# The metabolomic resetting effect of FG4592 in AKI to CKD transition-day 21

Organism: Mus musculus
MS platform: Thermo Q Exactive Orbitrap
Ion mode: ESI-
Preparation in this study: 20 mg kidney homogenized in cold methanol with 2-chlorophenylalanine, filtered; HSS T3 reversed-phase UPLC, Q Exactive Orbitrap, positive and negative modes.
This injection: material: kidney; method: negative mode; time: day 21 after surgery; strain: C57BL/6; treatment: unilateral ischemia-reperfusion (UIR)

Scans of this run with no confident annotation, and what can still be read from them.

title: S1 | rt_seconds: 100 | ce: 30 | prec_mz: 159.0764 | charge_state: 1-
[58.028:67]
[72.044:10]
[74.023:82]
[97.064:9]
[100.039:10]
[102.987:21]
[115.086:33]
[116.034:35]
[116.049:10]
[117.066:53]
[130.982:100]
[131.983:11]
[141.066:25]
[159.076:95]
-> Ion C6H11N2O3-, likely [M-H]- of C6H12N2O3; structure open. Likely class: Carboxylic acids and derivatives. Estimated probability 0.78.
Assigned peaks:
- 58.028 = C2H4NO- loss of C4H7NO2
- 72.044 = C3H6NO- loss of C3H5NO2
- 74.023 = C2H4NO2- loss of C4H7NO
- 100.039 = C4H6NO2- loss of C2H5NO
- 115.086 = C5H11N2O- loss of CO2
- 116.034 = C4H6NO3- loss of C2H5N
- 117.066 = C4H9N2O2- loss of C2H2O
- 141.066 = C6H9N2O2- loss of H2O
- 159.076 = C6H11N2O3- (precursor)
Chance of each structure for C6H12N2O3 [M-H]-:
- 23% 4-Acetamido-2-aminobutanoic acid, CC(=O)NCCC(N)C(=O)O
- 12% 2-(4-aminobutanoylamino)acetic acid, NCCCC(=O)NCC(=O)O
- 65% not listed

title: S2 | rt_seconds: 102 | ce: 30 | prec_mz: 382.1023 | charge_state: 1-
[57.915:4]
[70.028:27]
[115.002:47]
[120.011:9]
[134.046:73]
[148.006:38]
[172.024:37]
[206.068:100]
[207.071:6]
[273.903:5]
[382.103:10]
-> [M-H]- of C14H17N5O8, probably S-N6-succinyladenosine, O=C(O)CC(Nc1ncnc2c1ncn2C1OC(CO)C(O)C1O)C(=O)O. Likely class: Purine nucleosides. This scan alone may not settle the call. Estimated probability 0.85.
Assigned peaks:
- 70.028 = C3H4NO-
- 115.002 = C4H3O4- (*C(CC(=O)O)C(=O)O)
Chance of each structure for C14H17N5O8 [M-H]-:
- 85% S-N6-succinyladenosine, O=C(O)CC(Nc1ncnc2c1ncn2C1OC(CO)C(O)C1O)C(=O)O
- 15% not listed

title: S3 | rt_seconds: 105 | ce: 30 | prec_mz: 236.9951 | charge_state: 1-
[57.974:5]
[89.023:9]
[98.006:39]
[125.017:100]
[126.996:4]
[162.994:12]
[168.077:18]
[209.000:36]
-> Neutral losses: CO to 209.000, C2H2O3 to 162.994. Formula candidates: C9H5N2O4S-, score 0.21. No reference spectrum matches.

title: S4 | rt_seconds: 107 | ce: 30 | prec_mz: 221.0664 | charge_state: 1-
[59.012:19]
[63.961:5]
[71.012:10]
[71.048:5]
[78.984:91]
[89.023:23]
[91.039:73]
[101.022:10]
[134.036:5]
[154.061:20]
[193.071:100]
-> Neutral losses: CO to 193.071, C5H8O4 to 89.023, C6H10O5 to 59.012. Low-mass fragments fit 91.039 C3H7O3-, 89.023 C3H5O3-, 71.012 C3H3O2-, 59.012 C2H3O2-. Possible markers: 89.023 (lactate). Formula: undetermined. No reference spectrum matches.

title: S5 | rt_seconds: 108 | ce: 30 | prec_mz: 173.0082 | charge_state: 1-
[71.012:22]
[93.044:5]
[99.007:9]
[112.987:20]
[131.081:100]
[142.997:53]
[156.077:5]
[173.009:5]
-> Ion formula C6H5O6-; adduct and structure open. The spectrum may be mixed.

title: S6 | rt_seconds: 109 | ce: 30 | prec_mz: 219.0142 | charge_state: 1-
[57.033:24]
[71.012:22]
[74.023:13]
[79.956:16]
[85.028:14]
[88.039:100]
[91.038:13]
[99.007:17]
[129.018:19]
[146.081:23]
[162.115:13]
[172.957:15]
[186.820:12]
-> Ion formula C7H7O8-; adduct and structure open. Another ion of the same compound would help confirm this.

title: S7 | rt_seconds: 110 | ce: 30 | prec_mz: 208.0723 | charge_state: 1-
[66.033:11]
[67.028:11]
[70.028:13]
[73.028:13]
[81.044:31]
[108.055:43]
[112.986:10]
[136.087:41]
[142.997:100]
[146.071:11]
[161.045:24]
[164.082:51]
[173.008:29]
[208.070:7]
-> Ion C9H10N3O3-, likely [M-H]- of C9H11N3O3; structure open. Likely class: Carboxylic acids and derivatives. Estimated probability 0.90.
Assigned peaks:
- 66.033 = C4H4N- loss of C5H6N2O3
- 67.028 = C3H3N2- loss of C6H7NO3
- 70.028 = C3H4NO- loss of C6H6N2O2
- 73.028 = C3H5O2- loss of C6H5N3O
- 81.044 = C4H5N2- loss of C5H5NO3
- 108.055 = C5H6N3- loss of C4H4O3
- 136.087 = C7H10N3- loss of C2O3
- 146.071 = C8H8N3- loss of CH2O3
- 164.082 = C8H10N3O- loss of CO2
- 208.070 = C9H10N3O3- (precursor)
Chance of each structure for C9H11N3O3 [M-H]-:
- 14% O=CC=CNC(Cc1cnc[nH]1)C(=O)O (in silico)
- 86% not listed

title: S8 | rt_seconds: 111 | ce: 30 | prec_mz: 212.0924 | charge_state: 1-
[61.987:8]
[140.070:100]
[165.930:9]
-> Ion C10H14NO4-, likely [M-H]- of C10H15NO4; structure open. Estimated probability 0.74.
Assigned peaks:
- 140.070 = C7H10NO2- loss of C3H4O2
Chance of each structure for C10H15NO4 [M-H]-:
- 21% ethyl 4,5-dioxo-1-propan-2-ylpyrrolidine-3-carboxylate, CCOC(=O)C1CN(C(C)C)C(=O)C1=O
- 79% not listed
